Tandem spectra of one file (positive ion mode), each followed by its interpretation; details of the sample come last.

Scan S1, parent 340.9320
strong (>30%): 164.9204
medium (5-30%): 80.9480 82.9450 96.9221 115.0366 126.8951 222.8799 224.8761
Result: Likely inorganic or metal-containing ion. Estimated probability 0.80. Elutes at 0.6 min.

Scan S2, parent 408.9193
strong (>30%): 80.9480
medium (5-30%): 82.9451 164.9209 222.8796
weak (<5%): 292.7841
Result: Likely inorganic or metal-containing ion. Estimated probability 0.80. Elutes at 0.6 min.

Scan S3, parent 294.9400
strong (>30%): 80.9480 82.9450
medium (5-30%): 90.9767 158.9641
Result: Likely inorganic or metal-containing ion. Estimated probability 0.80. Elutes at 0.6 min.

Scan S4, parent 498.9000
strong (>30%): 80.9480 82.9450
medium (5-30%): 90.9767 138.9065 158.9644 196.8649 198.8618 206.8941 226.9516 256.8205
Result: Likely inorganic or metal-containing ion. Estimated probability 0.80. Elutes at 0.6 min.

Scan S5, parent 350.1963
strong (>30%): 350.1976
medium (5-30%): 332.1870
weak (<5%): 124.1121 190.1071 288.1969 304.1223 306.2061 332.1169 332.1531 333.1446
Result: Ion formula probably C19H28NO5+. Another ion of the same compound would help confirm this. Estimated probability 0.57. Elutes at 3.0 min.
Peak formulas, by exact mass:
124.1121 C8H14N+
190.1071 C8H16NO4+ loss of C11H12O
288.1969 C18H26NO2+ loss of CH2O3
306.2061 C18H28NO3+ loss of CO2
332.1870 C19H26NO4+ loss of H2O
350.1976 C19H28NO5+ precursor

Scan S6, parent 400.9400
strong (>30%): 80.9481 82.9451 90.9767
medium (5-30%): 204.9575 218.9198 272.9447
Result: Likely inorganic or metal-containing ion. Estimated probability 0.80. Elutes at 0.6 min.

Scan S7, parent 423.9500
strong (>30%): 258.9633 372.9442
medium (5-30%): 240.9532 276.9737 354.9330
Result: Likely inorganic or metal-containing ion. Estimated probability 0.80. Elutes at 0.6 min.

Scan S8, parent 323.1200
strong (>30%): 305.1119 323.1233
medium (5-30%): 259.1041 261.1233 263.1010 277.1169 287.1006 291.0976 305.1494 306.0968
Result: Mass differences fit CH2O2 + H2O to 259.1041. Elutes at 2.8 min.

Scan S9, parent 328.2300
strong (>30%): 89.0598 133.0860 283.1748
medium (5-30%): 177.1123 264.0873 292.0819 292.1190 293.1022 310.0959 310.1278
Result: Low-mass fragments fit 89.0598 C4H9O2+. Commonly read as 89.0598 (polyethylene glycol unit), though other structures fit. Elutes at 2.8 min.

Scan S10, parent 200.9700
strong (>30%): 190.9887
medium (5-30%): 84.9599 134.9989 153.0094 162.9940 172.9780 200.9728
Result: Likely inorganic or metal-containing ion. This scan alone may not settle the call. Estimated probability 0.78. Elutes at 0.6 min.

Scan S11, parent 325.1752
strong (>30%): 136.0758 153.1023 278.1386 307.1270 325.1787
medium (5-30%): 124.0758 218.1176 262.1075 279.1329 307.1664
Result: Mass differences fit C2H6O to 279.1329. Ranked ion formulas (unconfirmed): C16H25N2O5+, score 0.81. Top candidate: [M+H]+ of C16H24N2O5. Under C16H25N2O5+: assigned ions: 307.1664 C16H23N2O4+, 278.1386 C15H20NO4+, 262.1075 C14H16NO4+, 218.1176 C13H16NO2+, 153.1023 C8H13N2O+, 136.0758 C8H10NO+, 124.0758 C7H10NO+. Elutes at 3.0 min.

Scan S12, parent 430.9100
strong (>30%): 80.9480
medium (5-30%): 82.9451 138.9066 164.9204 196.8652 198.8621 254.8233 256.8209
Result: Likely inorganic or metal-containing ion. Estimated probability 0.80. Elutes at 0.6 min.

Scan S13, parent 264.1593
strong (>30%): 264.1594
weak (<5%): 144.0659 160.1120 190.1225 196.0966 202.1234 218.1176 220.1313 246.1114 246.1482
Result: The ion is C15H22NO3+. Estimated probability 0.95. Elutes at 0.7 min.
Peak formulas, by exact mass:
144.0659 C6H10NO3+ loss of C9H12
160.1120 C11H14N+ loss of C4H8O3
190.1225 C12H16NO+ loss of C3H6O2
196.0966 C10H14NO3+ loss of C5H8
202.1234 C13H16NO+ loss of C2H6O2
218.1176 C13H16NO2+ loss of C2H6O
246.1482 C15H20NO2+ loss of H2O
264.1594 C15H22NO3+ precursor

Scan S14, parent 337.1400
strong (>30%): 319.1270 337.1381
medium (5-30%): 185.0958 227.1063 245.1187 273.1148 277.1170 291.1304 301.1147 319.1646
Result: Ion formula probably C16H21N2O6+. Estimated probability 0.90. Elutes at 3.1 min.
Peak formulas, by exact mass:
185.0958 C13H13O+ loss of C3H8N2O5
227.1063 C15H15O2+ loss of CH6N2O4
337.1381 C16H21N2O6+ precursor

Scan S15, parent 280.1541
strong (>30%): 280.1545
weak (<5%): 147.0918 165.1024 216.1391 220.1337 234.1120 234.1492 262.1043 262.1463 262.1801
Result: The ion is C15H22NO4+. Elutes at 0.7 min.

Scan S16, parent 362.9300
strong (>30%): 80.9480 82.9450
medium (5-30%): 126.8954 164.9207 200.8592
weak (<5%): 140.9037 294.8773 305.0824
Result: Likely inorganic or metal-containing ion. Estimated probability 0.80. Elutes at 0.6 min.

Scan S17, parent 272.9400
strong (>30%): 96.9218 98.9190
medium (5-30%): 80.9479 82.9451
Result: Likely inorganic or metal-containing ion. Estimated probability 0.80. Elutes at 0.6 min.

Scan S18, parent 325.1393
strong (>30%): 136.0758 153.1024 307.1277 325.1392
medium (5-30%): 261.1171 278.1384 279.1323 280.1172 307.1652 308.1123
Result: The ion is C15H21N2O6+. Estimated probability 0.99. Elutes at 3.0 min.
Peak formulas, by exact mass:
136.0758 C8H10NO+ loss of C7H11NO5
153.1024 C8H13N2O+ loss of C7H8O5
280.1172 C14H18NO5+ loss of CH3NO
308.1123 C15H18NO6+ loss of NH3
325.1392 C15H21N2O6+ precursor

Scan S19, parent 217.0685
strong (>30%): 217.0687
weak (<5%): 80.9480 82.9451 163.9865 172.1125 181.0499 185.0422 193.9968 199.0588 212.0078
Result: Likely inorganic or metal-containing ion. This scan alone may not settle the call. Estimated probability 0.78. Elutes at 0.6 min.

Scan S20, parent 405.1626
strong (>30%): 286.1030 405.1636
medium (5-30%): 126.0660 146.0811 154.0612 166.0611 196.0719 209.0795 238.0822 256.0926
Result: Low-mass fragments fit 154.0612 C6H8N3O2+, 146.0811 C6H12NO3+, 126.0660 C5H8N3O+. Elutes at 3.0 min.

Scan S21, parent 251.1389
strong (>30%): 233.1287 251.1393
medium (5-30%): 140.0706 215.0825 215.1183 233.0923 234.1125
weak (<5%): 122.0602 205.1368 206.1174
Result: Likely formula C13H18N2O3 ([M+H]+, ion C13H19N2O3+). Estimated probability 0.77. Elutes at 2.7 min.
Peak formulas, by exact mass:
122.0602 C7H8NO+ loss of C6H11NO2
140.0706 C7H10NO2+ loss of C6H9NO
206.1174 C12H16NO2+ loss of CH3NO
215.1183 C13H15N2O+ loss of 2 H2O
233.1287 C13H17N2O2+ loss of H2O
234.1125 C13H16NO3+ loss of NH3
251.1393 C13H19N2O3+ precursor

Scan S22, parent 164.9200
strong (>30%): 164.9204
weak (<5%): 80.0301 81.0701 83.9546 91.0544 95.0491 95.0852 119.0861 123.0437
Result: No confident match or formula. Elutes at 0.6 min.

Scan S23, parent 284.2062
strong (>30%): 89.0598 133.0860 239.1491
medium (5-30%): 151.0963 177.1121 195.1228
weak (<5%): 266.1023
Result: [M+NH4]+ of C12H26O6; best candidate, uncertain: 3,6,9,12,15-Pentaoxaheptadecan-1-ol, CCOCCOCCOCCOCCOCCO. Estimated probability 0.54. Elutes at 2.4 min.
Ranked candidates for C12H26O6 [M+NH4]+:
3,6,9,12,15-Pentaoxaheptadecan-1-ol, CCOCCOCCOCCOCCOCCO, p=0.54
none of these, p=0.46
Peak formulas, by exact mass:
89.0598 C4H9O2+ loss of C8H21NO4
151.0963 C6H15O4+ loss of C6H15NO2
195.1228 C8H19O5+ loss of C4H11NO
239.1491 C10H23O6+ loss of C2H7N

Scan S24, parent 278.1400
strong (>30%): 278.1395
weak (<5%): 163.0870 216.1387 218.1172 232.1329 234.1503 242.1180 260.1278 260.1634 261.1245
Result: Ion formula probably C15H20NO4+. Estimated probability 0.80. Elutes at 0.7 min.
Peak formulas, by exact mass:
216.1387 C14H18NO+ loss of CH2O3
218.1172 C13H16NO2+ loss of C2H4O2
232.1329 C14H18NO2+ loss of CH2O2
242.1180 C15H16NO2+ loss of 2 H2O
260.1278 C15H18NO3+ loss of H2O
278.1395 C15H20NO4+ precursor

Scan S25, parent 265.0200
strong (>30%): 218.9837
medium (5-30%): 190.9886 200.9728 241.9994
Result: Likely inorganic or metal-containing ion. Estimated probability 0.80. Elutes at 0.6 min.

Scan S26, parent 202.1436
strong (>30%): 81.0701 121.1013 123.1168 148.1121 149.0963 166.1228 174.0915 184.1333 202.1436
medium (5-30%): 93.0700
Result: Likely formula C10H19NO3 ([M+H]+, ion C10H20NO3+). Estimated probability 0.92. Elutes at 3.1 min.
Peak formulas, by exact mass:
81.0701 C6H9+ loss of C4H11NO3
93.0700 C7H9+ loss of C3H11NO3
121.1013 C9H13+ loss of CH7NO3
123.1168 C9H15+ loss of CH5NO3
148.1121 C10H14N+ loss of 3 H2O
149.0963 C10H13O+ loss of 2 H2O + NH3
166.1228 C10H16NO+ loss of 2 H2O
184.1333 C10H18NO2+ loss of H2O
202.1436 C10H20NO3+ precursor

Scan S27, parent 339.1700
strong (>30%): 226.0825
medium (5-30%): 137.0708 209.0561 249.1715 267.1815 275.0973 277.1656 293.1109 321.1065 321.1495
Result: Low-mass fragments fit 137.0708 C7H9N2O+. Elutes at 2.5 min.

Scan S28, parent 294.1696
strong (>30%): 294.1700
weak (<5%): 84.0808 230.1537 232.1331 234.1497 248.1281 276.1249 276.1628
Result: Ion formula probably C16H24NO4+. Estimated probability 0.74. Elutes at 0.7 min.
Peak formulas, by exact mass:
84.0808 C5H10N+
230.1537 C15H20NO+ loss of CH2O2 + H2O
232.1331 C14H18NO2+ loss of C2H6O2
234.1497 C14H20NO2+ loss of C2H4O2
248.1281 C14H18NO3+ loss of C2H6O
294.1700 C16H24NO4+ precursor

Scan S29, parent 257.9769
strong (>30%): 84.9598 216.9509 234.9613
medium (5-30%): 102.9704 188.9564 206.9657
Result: Likely inorganic or metal-containing ion. Estimated probability 0.80. Elutes at 0.6 min.

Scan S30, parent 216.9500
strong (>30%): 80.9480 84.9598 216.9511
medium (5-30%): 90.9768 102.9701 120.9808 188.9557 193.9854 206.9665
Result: Likely inorganic or metal-containing ion. Estimated probability 0.80. Elutes at 0.6 min.

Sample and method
Source given for the study: environmental samples
Mass spectrometer: Q Exactive
Preparation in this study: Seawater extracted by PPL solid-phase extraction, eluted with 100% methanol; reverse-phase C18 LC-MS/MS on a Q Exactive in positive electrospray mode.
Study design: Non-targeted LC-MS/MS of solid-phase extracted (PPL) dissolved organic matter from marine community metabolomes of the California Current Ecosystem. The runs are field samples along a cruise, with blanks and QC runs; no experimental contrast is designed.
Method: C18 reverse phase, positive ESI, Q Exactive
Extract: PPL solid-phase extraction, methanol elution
Latitude and longitude as deposited: 34.85 N, 121.54 W
Material: seawater dissolved organic matter
Title: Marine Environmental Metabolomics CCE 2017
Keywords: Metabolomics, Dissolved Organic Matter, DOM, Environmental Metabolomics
